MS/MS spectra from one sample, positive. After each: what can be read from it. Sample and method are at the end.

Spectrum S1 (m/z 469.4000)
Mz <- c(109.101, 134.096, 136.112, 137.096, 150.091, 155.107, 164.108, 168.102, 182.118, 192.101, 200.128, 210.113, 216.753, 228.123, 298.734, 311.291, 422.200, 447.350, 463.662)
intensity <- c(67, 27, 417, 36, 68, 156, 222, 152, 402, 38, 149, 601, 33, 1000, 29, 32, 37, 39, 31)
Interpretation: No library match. Tentative formulas, best first: C27H53N2O4+ (84% of fragment height). The first would be C27H52N2O4 as [M+H]+. Under C27H53N2O4+: fragment formulas: 228.123 C11H18NO4+, 210.113 C11H16NO3+, 200.128 C10H18NO3+, 182.118 C10H16NO2+, 168.102 C9H14NO2+, 164.108 C10H14NO+, 155.107 C9H15O2+, 150.091 C9H12NO+, 136.112 C9H14N+, 109.101 C8H13+. tR 5.9 min.

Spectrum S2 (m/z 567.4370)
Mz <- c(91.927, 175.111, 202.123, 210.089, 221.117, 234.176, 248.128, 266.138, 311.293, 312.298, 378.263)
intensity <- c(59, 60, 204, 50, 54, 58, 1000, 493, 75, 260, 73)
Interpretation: Best ion formula, uncertain: C32H59N2O6+. tR 6.0 min.
Peaks:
- m/z 175.111 C12H15O+
- m/z 202.123 C13H16NO+
- m/z 221.117 C13H17O3+
- m/z 248.128 C14H18NO3+
- m/z 266.138 C14H20NO4+
- m/z 311.293 C20H39O2+
- m/z 378.263 C22H36NO4+

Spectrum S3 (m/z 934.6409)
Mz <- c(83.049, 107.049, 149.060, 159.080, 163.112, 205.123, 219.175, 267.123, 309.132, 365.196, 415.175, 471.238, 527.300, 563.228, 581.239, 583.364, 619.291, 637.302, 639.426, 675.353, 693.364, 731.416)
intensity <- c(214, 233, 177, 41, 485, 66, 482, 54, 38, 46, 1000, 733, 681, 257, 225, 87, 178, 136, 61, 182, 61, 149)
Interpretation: [M+NH4]+ of C56H84O10, probably CC(C)(C)c1cc(CCC(=O)OCC(CO)(COC(=O)CCc2cc(C(C)(C)C)c(O)c(C(C)(C)C)c2)COC(=O)CCc2cc(C(C)(C)C)c(O)c(C(C)(C)C)c2)cc(C(C)(C)C)c1O. tR 6.0 min.
Peaks:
- m/z 83.049 C5H7O+
- m/z 107.049 C7H7O+ hydroxybenzyl
- m/z 149.060 C9H9O2+
- m/z 159.080 C11H11O+
- m/z 163.112 C11H15O+
- m/z 205.123 C13H17O2+
- m/z 219.175 C15H23O+
- m/z 267.123 C14H19O5+
- m/z 365.196 C20H29O6+
- m/z 415.175 C23H27O7+
- m/z 471.238 C27H35O7+
- m/z 527.300 C31H43O7+
- m/z 581.239 C32H37O10+
- m/z 583.364 C35H51O7+
- m/z 637.302 C36H45O10+
- m/z 639.426 C39H59O7+
- m/z 693.364 C40H53O10+
Structure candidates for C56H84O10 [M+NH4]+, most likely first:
- CC(C)(C)c1cc(CCC(=O)OCC(CO)(COC(=O)CCc2cc(C(C)(C)C)c(O)c(C(C)(C)C)c2)COC(=O)CCc2cc(C(C)(C)C)c(O)c(C(C)(C)C)c2)cc(C(C)(C)C)c1O 0.75
- other 0.25

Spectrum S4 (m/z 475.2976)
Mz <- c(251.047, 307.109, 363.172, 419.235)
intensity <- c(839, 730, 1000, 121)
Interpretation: [M+H]+ of C28H43O4P; best candidate, uncertain: bis(2,4-ditert-butylphenyl) hydrogen phosphate, CC(C)(C)c1ccc(OP(=O)(O)Oc2ccc(C(C)(C)C)cc2C(C)(C)C)c(C(C)(C)C)c1. Likely class: Organic phosphoric acids and derivatives. tR 6.0 min.
Peaks:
- m/z 251.047 C12H12O4P+
- m/z 307.109 C16H20O4P+
- m/z 363.172 C20H28O4P+
- m/z 419.235 C24H36O4P+ (loss of C4H8)
Structure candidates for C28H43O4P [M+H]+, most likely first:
- bis(2,4-ditert-butylphenyl) hydrogen phosphate, CC(C)(C)c1ccc(OP(=O)(O)Oc2ccc(C(C)(C)C)cc2C(C)(C)C)c(C(C)(C)C)c1 0.59
- other 0.41

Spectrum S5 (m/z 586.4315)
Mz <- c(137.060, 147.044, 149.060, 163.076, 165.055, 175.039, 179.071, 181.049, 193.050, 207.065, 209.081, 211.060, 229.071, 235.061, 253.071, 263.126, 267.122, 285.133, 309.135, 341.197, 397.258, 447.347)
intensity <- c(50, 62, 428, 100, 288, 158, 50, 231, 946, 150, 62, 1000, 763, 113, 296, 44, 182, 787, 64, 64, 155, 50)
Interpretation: Likely formula C32H56O8 ([M+NH4]+, ion C32H60NO8+). tR 6.0 min.
Peaks:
- m/z 137.060 C8H9O2+
- m/z 147.044 C9H7O2+
- m/z 149.060 C9H9O2+
- m/z 163.076 C10H11O2+
- m/z 165.055 C9H9O3+
- m/z 175.039 C10H7O3+
- m/z 179.071 C10H11O3+
- m/z 181.049 C9H9O4+
- m/z 193.050 C10H9O4+
- m/z 207.065 C11H11O4+
- m/z 209.081 C11H13O4+
- m/z 211.060 C10H11O5+
- m/z 229.071 C10H13O6+
- m/z 235.061 C12H11O5+
- m/z 253.071 C12H13O6+
- m/z 267.122 C14H19O5+
- m/z 285.133 C14H21O6+
- m/z 309.135 C16H21O6+
- m/z 341.197 C18H29O6+
- m/z 397.258 C22H37O6+

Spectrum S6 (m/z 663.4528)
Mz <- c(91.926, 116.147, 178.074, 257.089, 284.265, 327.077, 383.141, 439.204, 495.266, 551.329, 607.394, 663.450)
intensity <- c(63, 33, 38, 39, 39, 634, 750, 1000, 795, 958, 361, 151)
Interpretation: [M+H]+ of C42H63O4P; probably Tris(2,4-di-tert-butylphenyl)phosphate, CC(C)(C)c1ccc(OP(=O)(Oc2ccc(C(C)(C)C)cc2C(C)(C)C)Oc2ccc(C(C)(C)C)cc2C(C)(C)C)c(C(C)(C)C)c1 or a near isomer. Likely class: Organic phosphoric acids and derivatives. tR 6.0 min.
Peaks:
- m/z 327.077 C18H16O4P+
- m/z 383.141 C22H24O4P+
- m/z 439.204 C26H32O4P+
- m/z 495.266 C30H40O4P+
- m/z 551.329 C34H48O4P+
- m/z 607.394 C38H56O4P+ (loss of C4H8)
- m/z 663.450 C42H64O4P+ precursor
Structure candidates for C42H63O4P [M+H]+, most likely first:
- Tris(2,4-di-tert-butylphenyl)phosphate, CC(C)(C)c1ccc(OP(=O)(Oc2ccc(C(C)(C)C)cc2C(C)(C)C)Oc2ccc(C(C)(C)C)cc2C(C)(C)C)c(C(C)(C)C)c1 0.40
- tris(3,5-ditert-butylphenyl) phosphate, CC(C)(C)c1cc(OP(=O)(Oc2cc(C(C)(C)C)cc(C(C)(C)C)c2)Oc2cc(C(C)(C)C)cc(C(C)(C)C)c2)cc(C(C)(C)C)c1 0.05
- tris[2-(2,4,4-trimethylpentan-2-yl)phenyl] phosphate, CC(C)(C)CC(C)(C)c1ccccc1OP(=O)(Oc1ccccc1C(C)(C)CC(C)(C)C)Oc1ccccc1C(C)(C)CC(C)(C)C 0.05
- other 0.50

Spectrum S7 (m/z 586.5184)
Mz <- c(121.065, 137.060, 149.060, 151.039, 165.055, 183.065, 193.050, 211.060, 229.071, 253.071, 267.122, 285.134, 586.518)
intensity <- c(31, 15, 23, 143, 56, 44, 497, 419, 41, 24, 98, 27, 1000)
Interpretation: Best ion formula, uncertain: C36H69NNaO3+. This ion alone may not settle the call. tR 6.0 min.

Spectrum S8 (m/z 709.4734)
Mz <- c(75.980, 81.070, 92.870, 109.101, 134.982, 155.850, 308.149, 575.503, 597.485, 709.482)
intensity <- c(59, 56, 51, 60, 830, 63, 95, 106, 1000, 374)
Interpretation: Best ion formula, uncertain: C38H71NaO8P+. A better scan would help confirm this. tR 6.1 min.
Peaks:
- m/z 81.070 C6H9+
- m/z 109.101 C8H13+
- m/z 134.982 CH5NaO4P+
- m/z 709.482 C38H71NaO8P+ precursor
Structure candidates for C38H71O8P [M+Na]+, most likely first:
- CCCCCC=CCC=CCCCCCCCC(=O)OC(COC(=O)CCCCCCCCCCCCCCC)COP(=O)(O)OC 0.13
- CCCC=CCC=CCCCCCCCC(=O)OC(COC(=O)CCCCCCCCCCCCCCCCC)COP(=O)(O)OC 0.06
- CCCCCCC=CCC=CCCCCCCCC(=O)OC(COC(=O)CCCCCCCCCCCCCC)COP(=O)(O)OC 0.03
- CCCCCC=CCC=CCCCCCCCCCC(=O)OC(COC(=O)CCCCCCCCCCCCC)COP(=O)(O)OC 0.03
- other 0.75

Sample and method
Instrument: Q-Exactive
Sample: run type: blank
Dataset: Corn Time Laps II
Repository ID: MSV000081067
